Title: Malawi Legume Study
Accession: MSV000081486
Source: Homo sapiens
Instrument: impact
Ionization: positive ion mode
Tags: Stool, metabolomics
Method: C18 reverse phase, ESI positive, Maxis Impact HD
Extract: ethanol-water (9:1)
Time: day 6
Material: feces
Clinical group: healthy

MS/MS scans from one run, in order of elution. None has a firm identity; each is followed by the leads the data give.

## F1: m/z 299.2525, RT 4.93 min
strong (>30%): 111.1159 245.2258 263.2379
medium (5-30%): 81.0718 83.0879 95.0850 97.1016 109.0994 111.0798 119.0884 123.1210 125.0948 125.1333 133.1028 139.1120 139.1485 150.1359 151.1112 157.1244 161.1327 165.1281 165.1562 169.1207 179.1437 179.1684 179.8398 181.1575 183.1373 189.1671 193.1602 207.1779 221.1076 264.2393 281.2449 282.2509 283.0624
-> By mass alone: 139.1485 C10H19+, 125.1333 C9H17+, 97.1016 C7H13+, 95.0850 C7H11+.

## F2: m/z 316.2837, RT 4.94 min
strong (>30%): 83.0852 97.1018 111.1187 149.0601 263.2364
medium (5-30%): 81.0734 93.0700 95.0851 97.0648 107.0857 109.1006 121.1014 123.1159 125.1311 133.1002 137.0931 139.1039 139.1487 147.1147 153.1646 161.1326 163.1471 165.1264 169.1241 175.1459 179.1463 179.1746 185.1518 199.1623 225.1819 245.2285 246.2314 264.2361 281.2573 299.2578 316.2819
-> Tentative composition C18H38NO3+. (p = 0.84).
Fragment ions: 316.2819: C18H38NO3+ precursor; 299.2578: C18H35O3+ loss of NH3; 263.2364: C18H31O+ loss of 2 H2O + NH3; 161.1326: C12H17+; 153.1646: C11H21+; 139.1487: C10H19+; 121.1014: C9H13+; 109.1006: C8H13+; 107.0857: C8H11+; 97.1018: C7H13+; 97.0648: C6H9O+; 95.0851: C7H11+; 93.0700: C7H9+; 83.0852: C6H11+
Candidates for C18H34O3 [M+NH4]+, with the chance of each: 26% FA 18:1+1O, CCCCCCCCC1OC1CCCCCCCC(=O)O; 4% 12-Oxooctadecanoic acid, CCCCCCC(=O)CCCCCCCCCCC(=O)O; 70% something else

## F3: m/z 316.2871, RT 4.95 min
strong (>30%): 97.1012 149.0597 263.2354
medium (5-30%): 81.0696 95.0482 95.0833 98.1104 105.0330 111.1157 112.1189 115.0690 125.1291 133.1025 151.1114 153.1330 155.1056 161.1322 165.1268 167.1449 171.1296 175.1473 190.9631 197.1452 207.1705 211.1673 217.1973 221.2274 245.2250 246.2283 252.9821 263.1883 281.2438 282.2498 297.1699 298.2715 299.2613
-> Losses from the precursor: NH3 to 299.2613. By mass alone: 97.1012 C7H13+, 81.0696 C6H9+.

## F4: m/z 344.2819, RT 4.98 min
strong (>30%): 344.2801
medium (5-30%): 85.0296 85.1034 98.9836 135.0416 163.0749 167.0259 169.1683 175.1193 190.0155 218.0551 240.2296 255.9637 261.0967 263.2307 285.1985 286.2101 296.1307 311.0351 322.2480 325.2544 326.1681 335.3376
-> Ion formula C19H38NO4+; adduct and structure open. This scan alone may not settle the call.

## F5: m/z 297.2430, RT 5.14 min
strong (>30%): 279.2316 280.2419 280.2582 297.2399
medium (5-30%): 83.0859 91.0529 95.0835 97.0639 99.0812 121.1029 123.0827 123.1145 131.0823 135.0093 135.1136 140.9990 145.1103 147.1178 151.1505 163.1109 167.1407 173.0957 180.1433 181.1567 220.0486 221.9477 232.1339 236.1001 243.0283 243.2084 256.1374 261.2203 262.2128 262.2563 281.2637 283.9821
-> Losses from the precursor: H2O to 279.2316. By mass alone: 99.0812 C6H11O+, 83.0859 C6H11+.

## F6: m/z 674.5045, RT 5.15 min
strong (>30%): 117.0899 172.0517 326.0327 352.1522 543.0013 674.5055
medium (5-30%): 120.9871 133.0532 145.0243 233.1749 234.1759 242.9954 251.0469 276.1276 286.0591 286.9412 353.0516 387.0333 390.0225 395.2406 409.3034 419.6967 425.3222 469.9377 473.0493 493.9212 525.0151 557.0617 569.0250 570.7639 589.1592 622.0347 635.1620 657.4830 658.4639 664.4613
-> Tentative composition C33H72NO12+. This scan alone may not settle the call. Much of the strong signal is not assigned to this ion.

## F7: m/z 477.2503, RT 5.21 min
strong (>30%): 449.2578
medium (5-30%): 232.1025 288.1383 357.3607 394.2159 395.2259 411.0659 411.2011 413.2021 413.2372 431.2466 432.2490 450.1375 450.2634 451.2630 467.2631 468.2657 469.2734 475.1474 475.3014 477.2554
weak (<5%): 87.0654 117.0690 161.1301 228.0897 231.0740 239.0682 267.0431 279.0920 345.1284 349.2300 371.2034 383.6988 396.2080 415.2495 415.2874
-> Formula candidates: C25H38N2O5P+, score 0.13.

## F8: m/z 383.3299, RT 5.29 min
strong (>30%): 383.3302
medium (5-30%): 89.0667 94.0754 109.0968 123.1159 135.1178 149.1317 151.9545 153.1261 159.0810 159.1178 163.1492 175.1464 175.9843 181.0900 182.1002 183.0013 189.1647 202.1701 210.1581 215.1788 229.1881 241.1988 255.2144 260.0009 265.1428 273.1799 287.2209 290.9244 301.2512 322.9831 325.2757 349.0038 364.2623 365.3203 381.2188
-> Ion formula C27H43O+; adduct and structure open. This scan alone may not settle the call.
